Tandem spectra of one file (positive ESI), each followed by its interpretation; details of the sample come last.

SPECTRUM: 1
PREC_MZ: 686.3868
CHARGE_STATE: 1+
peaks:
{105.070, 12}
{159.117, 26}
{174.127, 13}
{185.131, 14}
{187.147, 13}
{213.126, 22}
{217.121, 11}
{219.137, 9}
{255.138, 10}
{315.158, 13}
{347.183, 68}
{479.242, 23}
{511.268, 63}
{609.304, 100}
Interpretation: Fragments with one fitting formula: 174.127 C12H16N+, 105.070 C8H9+. RT = 648 s

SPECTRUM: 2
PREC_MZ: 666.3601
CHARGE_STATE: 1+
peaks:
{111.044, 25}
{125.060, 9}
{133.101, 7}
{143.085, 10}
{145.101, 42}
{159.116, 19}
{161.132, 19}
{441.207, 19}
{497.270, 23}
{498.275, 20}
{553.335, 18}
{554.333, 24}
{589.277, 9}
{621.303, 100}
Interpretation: Fragments with one fitting formula: 161.132 C12H17+, 145.101 C11H13+, 111.044 C6H7O2+. RT = 647 s

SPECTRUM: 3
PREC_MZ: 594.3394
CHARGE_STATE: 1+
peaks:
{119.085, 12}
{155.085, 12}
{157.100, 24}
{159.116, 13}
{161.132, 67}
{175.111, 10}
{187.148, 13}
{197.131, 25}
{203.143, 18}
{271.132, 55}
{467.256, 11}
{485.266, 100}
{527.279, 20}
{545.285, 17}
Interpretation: Fragments with one fitting formula: 161.132 C12H17+, 159.116 C12H15+, 157.100 C12H13+. RT = 649 s

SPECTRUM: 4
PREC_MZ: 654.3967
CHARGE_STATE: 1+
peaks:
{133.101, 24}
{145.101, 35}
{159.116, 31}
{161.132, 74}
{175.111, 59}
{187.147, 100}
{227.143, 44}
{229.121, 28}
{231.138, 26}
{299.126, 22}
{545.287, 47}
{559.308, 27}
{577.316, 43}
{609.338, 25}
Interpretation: Fragments with one fitting formula: 161.132 C12H17+, 159.116 C12H15+, 145.101 C11H13+. RT = 641 s

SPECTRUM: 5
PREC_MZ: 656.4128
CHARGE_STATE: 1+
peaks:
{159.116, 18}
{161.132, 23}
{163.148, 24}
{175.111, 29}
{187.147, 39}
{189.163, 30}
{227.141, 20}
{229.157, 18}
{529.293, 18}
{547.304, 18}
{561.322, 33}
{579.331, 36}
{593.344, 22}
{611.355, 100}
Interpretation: Fragments with one fitting formula: 163.148 C12H19+, 161.132 C12H17+, 159.116 C12H15+. RT = 650 s

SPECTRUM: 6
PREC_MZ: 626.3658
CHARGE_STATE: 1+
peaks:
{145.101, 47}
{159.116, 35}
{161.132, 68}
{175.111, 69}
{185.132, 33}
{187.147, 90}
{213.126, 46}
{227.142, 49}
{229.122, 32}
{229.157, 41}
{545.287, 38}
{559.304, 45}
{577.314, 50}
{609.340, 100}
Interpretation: Fragments with one fitting formula: 161.132 C12H17+, 159.116 C12H15+, 145.101 C11H13+. RT = 634 s

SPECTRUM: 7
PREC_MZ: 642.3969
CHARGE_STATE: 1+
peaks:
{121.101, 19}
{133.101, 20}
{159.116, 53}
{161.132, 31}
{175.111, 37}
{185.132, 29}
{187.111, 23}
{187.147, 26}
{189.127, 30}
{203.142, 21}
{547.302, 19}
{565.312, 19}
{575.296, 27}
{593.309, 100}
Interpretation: Fragments with one fitting formula: 161.132 C12H17+, 159.116 C12H15+, 133.101 C10H13+. RT = 650 s

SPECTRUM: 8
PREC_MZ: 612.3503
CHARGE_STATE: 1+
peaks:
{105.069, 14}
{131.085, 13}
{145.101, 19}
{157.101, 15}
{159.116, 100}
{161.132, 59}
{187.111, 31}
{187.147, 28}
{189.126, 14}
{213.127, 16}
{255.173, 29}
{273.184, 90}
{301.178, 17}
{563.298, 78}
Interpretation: Fragments with one fitting formula: 161.132 C12H17+, 159.116 C12H15+, 145.101 C11H13+. RT = 644 s

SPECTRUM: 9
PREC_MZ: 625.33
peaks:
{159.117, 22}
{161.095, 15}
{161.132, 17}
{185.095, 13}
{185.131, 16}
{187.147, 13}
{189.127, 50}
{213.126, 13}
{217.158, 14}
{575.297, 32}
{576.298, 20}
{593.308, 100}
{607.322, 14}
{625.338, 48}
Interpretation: Fragments with one fitting formula: 161.132 C12H17+, 159.117 C12H15+. RT = 636 s

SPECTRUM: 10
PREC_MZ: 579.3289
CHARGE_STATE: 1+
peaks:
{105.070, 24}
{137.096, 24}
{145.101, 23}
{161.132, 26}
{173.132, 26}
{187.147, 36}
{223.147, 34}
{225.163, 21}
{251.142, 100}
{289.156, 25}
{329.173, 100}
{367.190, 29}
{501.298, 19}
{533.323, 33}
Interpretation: Fragments with one fitting formula: 173.132 C13H17+, 161.132 C12H17+, 137.096 C9H13O+. RT = 633 s

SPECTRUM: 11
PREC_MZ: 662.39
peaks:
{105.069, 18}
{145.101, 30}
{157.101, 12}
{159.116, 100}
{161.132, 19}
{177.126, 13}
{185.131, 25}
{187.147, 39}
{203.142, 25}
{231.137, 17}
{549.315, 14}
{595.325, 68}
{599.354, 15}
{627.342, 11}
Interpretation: Fragments with one fitting formula: 161.132 C12H17+, 159.116 C12H15+, 145.101 C11H13+. RT = 638 s

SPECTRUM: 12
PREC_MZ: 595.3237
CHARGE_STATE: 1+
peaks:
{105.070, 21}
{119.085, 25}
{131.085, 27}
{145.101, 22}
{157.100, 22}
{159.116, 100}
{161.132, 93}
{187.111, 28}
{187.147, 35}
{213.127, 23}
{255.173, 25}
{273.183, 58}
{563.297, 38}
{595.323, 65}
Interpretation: Fragments with one fitting formula: 161.132 C12H17+, 159.116 C12H15+, 131.085 C10H11+. RT = 645 s

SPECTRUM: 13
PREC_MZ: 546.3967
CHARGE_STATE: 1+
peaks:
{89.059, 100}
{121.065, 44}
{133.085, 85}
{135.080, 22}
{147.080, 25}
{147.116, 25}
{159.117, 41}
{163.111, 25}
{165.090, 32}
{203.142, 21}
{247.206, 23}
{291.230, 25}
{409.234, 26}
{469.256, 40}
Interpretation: Fragments with one fitting formula: 133.085 C6H13O3+, 121.065 C8H9O+, 89.059 C4H9O2+. Often a marker: 133.085 (polyethylene glycol unit), 89.059 (polyethylene glycol unit); isomers are possible. RT = 641 s

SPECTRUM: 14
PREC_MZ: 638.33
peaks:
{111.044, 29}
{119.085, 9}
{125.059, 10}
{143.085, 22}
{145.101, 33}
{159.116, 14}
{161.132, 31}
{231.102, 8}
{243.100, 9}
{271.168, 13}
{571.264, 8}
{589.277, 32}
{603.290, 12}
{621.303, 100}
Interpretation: Fragments with one fitting formula: 161.132 C12H17+, 145.101 C11H13+, 111.044 C6H7O2+. RT = 646 s

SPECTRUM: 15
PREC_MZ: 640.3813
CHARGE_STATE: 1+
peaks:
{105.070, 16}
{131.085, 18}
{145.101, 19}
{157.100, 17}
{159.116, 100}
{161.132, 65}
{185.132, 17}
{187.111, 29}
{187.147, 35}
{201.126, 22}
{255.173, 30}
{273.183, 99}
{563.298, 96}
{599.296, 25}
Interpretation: Fragments with one fitting formula: 161.132 C12H17+, 159.116 C12H15+, 145.101 C11H13+. RT = 645 s

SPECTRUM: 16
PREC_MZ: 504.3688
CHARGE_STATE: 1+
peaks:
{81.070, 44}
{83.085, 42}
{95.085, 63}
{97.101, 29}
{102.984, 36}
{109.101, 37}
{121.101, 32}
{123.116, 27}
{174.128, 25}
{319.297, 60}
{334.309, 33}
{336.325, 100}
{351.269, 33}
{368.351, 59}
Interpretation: Fragments with one fitting formula: 95.085 C7H11+, 83.085 C6H11+, 81.070 C6H9+. RT = 643 s

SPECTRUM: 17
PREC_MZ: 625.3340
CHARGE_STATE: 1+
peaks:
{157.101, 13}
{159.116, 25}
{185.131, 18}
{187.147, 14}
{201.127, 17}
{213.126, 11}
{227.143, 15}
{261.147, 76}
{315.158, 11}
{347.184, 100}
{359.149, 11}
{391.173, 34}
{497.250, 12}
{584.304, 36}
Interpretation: Fragments with one fitting formula: 159.116 C12H15+, 157.101 C12H13+. RT = 657 s

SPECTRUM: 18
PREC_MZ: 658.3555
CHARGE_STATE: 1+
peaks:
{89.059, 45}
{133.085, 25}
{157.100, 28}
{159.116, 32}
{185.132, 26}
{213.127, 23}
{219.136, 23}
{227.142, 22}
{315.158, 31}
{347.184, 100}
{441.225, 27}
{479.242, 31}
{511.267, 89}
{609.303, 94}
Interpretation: Fragments with one fitting formula: 159.116 C12H15+, 157.100 C12H13+, 89.059 C4H9O2+. Often a marker: 89.059 (polyethylene glycol unit); isomers are possible. RT = 647 s

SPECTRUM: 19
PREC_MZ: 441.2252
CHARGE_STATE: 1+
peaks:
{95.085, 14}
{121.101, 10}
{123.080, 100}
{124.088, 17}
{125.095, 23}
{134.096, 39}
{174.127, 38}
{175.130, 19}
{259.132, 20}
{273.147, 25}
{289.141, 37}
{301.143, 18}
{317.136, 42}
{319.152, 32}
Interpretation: Fragments with one fitting formula: 174.127 C12H16N+, 134.096 C9H12N+, 123.080 C8H11O+. RT = 636 s

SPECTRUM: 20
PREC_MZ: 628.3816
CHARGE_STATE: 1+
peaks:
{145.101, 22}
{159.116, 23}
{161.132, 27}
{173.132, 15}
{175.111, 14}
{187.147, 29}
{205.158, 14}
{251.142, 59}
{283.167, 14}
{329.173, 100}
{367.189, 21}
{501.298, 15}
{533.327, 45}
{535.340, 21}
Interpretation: Fragments with one fitting formula: 161.132 C12H17+, 159.116 C12H15+, 145.101 C11H13+. RT = 632 s

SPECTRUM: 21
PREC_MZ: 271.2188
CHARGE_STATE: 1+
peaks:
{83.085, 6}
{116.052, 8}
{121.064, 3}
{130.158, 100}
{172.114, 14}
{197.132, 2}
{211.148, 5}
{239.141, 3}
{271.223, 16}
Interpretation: Fragments with one fitting formula: 130.158 C8H20N+, 83.085 C6H11+. RT = 640 s

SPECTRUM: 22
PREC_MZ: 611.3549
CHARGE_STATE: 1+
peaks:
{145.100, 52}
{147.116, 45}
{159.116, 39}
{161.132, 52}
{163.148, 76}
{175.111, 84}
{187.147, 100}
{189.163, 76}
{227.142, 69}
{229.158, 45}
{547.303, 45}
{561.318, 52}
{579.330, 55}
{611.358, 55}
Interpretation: Fragments with one fitting formula: 163.148 C12H19+, 161.132 C12H17+, 145.100 C11H13+. RT = 649 s

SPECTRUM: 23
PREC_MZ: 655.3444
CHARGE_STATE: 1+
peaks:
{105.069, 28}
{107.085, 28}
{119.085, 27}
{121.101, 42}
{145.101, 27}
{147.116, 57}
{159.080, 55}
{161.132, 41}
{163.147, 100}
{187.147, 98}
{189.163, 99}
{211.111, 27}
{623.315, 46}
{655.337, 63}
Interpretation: Fragments with one fitting formula: 163.147 C12H19+, 147.116 C11H15+, 121.101 C9H13+. RT = 637 s

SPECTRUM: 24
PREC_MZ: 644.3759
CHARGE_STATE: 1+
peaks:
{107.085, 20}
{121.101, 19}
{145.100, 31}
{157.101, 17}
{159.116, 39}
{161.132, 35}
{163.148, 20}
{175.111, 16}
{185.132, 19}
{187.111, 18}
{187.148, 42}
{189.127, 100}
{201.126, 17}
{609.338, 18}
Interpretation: Fragments with one fitting formula: 161.132 C12H17+, 159.116 C12H15+, 145.100 C11H13+. RT = 642 s

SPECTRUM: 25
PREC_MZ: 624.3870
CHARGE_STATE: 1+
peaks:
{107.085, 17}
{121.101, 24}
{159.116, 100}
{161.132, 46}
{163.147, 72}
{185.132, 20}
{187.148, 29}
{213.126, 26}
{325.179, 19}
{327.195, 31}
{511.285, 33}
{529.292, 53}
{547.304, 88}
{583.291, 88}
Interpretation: Fragments with one fitting formula: 163.147 C12H19+, 161.132 C12H17+, 159.116 C12H15+. RT = 640 s

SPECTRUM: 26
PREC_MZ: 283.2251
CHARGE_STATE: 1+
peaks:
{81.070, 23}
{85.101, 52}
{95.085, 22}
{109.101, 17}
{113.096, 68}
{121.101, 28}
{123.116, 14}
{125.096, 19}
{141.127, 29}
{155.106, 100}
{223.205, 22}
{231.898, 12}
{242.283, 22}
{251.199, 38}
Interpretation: Fragments with one fitting formula: 155.106 C9H15O2+, 113.096 C7H13O+, 85.101 C6H13+. RT = 646 s

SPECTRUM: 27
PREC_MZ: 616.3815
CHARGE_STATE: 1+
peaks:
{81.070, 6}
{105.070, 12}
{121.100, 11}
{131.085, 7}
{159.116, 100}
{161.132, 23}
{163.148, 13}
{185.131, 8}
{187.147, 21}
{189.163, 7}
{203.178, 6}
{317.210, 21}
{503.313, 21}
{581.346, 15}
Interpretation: Fragments with one fitting formula: 163.148 C12H19+, 161.132 C12H17+, 159.116 C12H15+. RT = 647 s

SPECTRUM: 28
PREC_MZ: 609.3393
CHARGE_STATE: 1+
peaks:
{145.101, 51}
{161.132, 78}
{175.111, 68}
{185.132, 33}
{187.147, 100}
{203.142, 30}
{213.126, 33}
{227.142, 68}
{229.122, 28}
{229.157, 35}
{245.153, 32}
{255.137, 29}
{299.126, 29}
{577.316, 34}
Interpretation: Fragments with one fitting formula: 161.132 C12H17+, 145.101 C11H13+. RT = 641 s

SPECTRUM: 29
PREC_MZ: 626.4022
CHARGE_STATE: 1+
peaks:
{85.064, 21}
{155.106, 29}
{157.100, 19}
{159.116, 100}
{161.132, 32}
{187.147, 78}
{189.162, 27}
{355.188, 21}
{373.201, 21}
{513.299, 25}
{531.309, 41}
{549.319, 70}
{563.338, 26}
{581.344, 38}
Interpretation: Fragments with one fitting formula: 161.132 C12H17+, 159.116 C12H15+, 155.106 C9H15O2+. RT = 651 s

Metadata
Source given for the study: environmental samples
MS platform: Q Exactive
Material: soil dissolved organic matter
Method: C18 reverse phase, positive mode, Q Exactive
Setting: Amazon rain-forest soil
Extract: solid phase extraction (PPL), methanol
Title: Soil DOM
